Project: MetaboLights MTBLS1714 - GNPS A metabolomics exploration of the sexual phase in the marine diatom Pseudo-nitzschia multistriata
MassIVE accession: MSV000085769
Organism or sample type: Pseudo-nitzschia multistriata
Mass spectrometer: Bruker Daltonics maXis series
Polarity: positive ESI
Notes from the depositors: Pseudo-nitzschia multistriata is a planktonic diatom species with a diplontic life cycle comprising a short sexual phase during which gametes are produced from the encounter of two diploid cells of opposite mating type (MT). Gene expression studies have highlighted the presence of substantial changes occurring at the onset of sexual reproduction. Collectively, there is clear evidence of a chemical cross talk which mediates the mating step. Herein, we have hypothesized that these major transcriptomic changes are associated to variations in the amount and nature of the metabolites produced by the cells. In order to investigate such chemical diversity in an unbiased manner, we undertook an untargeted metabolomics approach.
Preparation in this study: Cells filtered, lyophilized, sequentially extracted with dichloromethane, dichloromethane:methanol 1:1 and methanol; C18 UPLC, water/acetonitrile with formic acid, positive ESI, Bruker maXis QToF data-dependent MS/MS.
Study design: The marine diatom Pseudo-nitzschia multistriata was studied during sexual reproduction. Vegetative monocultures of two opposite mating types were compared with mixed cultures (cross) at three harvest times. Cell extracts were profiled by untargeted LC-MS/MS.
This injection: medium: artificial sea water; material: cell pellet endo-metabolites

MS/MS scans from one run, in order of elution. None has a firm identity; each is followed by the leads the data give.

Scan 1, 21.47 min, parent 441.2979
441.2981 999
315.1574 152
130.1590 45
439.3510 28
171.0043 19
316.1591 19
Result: C26H42NaO4+; most likely C26H42O4 as [M+Na]+. No structure assigned. Class: Benzene and substituted derivatives. Confidence 0.80.
Possible structures for C26H42O4 [M+Na]+ (probability): Diisononyl phthalate, CC(C)CCCCCCOC(=O)c1ccccc1C(=O)OCCCCCCC(C)C: 0.30; bis(2-ethylheptyl) benzene-1,2-dicarboxylate, CCCCCC(CC)COC(=O)c1ccccc1C(=O)OCC(CC)CCCCC: 0.07; CCCCC(CC)CCOC(=O)c1ccccc1C(=O)OCC(C)CCC(C)CC: 0.06; Bis(3,5,5-trimethylhexyl) phthalate, CC(CCOC(=O)c1ccccc1C(=O)OCCC(C)CC(C)(C)C)CC(C)(C)C: 0.05; bis(2,5-dimethylheptyl) benzene-1,2-dicarboxylate, CCC(C)CCC(C)COC(=O)c1ccccc1C(=O)OCC(C)CCC(C)CC: 0.05; none of these: 0.47
Peak formulas, by exact mass: 315.1574 C17H24NaO4+; 441.2981 C26H42NaO4+ precursor

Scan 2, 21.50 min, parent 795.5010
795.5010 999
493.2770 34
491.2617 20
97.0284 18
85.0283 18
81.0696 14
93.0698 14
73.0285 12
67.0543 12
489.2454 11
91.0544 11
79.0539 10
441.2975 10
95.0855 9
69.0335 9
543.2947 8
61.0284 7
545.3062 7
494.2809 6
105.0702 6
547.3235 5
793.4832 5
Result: Fragments with one fitting formula: 105.0702 C8H9+, 97.0284 C5H5O2+, 95.0855 C7H11+, 93.0698 C7H9+, 91.0544 C7H7+, 85.0283 C4H5O2+, 81.0696 C6H9+, 79.0539 C6H7+, 73.0285 C3H5O2+, 69.0335 C4H5O+, 67.0543 C5H7+, 61.0284 C2H5O2+.

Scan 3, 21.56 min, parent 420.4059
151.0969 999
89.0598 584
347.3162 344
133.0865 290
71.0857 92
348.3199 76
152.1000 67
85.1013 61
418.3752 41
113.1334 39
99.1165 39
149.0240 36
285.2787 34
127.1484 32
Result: Tentatively 2-[2-(2-octadecoxyethoxy)ethoxy]ethanol, CCCCCCCCCCCCCCCCCCOCCOCCOCCO or a related isomer (C24H50O4, [M+NH4]+). Class: Organooxygen compounds. Confidence 0.61.
Possible structures for C24H50O4 [M+NH4]+ (probability): 2-[2-(2-octadecoxyethoxy)ethoxy]ethanol, CCCCCCCCCCCCCCCCCCOCCOCCOCCO: 0.61; CC(C)CCCCCCCCCCCCCCCOCCOCCOCCO (in silico): 0.03; none of these: 0.36
Peak formulas, by exact mass: 71.0857 C5H11+; 85.1013 C6H13+; 151.0969 C6H15O4+; 347.3162 C20H43O4+

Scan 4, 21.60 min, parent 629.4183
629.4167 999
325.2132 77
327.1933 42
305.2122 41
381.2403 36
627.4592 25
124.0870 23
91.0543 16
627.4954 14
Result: Fragments with one fitting formula: 124.0870 C6H10N3+, 91.0543 C7H7+.

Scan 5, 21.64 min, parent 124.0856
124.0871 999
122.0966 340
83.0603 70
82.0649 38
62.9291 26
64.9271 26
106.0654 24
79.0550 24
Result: Fragments with one fitting formula: 83.0603 C4H7N2+, 82.0649 C5H8N+.

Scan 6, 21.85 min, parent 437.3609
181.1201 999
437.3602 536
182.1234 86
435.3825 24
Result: C25H50NaO4+; most likely C25H50O4 as [M+Na]+. No structure assigned. Confidence 0.76.
Peak formulas, by exact mass: 181.1201 C9H18NaO2+; 437.3602 C25H50NaO4+ precursor

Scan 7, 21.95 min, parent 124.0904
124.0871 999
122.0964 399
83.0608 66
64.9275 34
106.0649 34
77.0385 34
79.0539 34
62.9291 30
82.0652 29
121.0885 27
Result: No annotation.

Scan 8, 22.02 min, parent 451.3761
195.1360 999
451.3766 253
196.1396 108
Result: Ion formula probably C26H52NaO4+. Confidence 0.53.
Peak formulas, by exact mass: 195.1360 C10H20NaO2+; 451.3766 C26H52NaO4+ precursor

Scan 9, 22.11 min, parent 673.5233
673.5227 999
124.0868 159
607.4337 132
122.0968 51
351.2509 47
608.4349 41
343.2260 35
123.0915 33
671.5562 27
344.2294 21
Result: Fragments with one fitting formula: 124.0868 C6H10N3+, 123.0915 C7H11N2+, 122.0968 C8H12N+.

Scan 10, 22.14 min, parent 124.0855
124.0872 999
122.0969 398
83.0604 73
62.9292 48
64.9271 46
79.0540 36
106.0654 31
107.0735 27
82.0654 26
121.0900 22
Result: Fragments with one fitting formula: 83.0604 C4H7N2+, 82.0654 C5H8N+, 79.0540 C6H7+.

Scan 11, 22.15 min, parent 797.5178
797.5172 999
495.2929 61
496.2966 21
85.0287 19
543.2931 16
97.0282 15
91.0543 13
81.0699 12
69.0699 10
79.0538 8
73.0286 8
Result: Fragments with one fitting formula: 97.0282 C5H5O2+, 91.0543 C7H7+, 85.0287 C4H5O2+, 81.0699 C6H9+, 79.0538 C6H7+, 73.0286 C3H5O2+, 69.0699 C5H9+.

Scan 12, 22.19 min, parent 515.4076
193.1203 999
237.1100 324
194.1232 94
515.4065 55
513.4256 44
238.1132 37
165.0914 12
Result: Tentative formulas, best first: C31H56NaO4+ 0.09.

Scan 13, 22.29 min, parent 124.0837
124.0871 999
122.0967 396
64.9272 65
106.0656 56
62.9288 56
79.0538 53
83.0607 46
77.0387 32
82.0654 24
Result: Unknown.

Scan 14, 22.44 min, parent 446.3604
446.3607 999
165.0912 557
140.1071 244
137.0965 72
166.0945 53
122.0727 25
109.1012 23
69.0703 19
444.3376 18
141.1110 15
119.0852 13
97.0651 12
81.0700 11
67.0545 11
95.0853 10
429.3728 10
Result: Fragments with one fitting formula: 140.1071 C8H14NO+, 137.0965 C9H13O+.

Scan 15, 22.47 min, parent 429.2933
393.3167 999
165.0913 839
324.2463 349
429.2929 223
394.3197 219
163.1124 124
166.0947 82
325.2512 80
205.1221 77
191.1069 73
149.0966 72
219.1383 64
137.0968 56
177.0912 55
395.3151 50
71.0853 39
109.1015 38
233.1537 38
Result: Neutral losses: HCl to 393.3167. Fragments with one fitting formula: 163.1124 C11H15O+, 149.0966 C10H13O+, 137.0968 C9H13O+.

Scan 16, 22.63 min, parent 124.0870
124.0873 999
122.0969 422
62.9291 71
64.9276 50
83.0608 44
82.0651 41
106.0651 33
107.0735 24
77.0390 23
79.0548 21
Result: Ion formula probably C6H10N3+.

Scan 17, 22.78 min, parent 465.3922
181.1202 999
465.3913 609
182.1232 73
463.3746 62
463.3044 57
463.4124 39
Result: Ion formula probably C27H54NaO4+.
Peak formulas, by exact mass: 181.1202 C9H18NaO2+; 465.3913 C27H54NaO4+ precursor

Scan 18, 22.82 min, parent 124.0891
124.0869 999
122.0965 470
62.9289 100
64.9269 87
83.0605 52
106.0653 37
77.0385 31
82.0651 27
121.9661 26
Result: Not annotated.

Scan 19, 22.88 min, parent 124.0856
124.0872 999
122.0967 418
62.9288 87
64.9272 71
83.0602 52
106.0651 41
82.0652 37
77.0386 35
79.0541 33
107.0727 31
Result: Fragments with one fitting formula: 83.0602 C4H7N2+, 82.0652 C5H8N+, 79.0541 C6H7+, 77.0386 C6H5+.
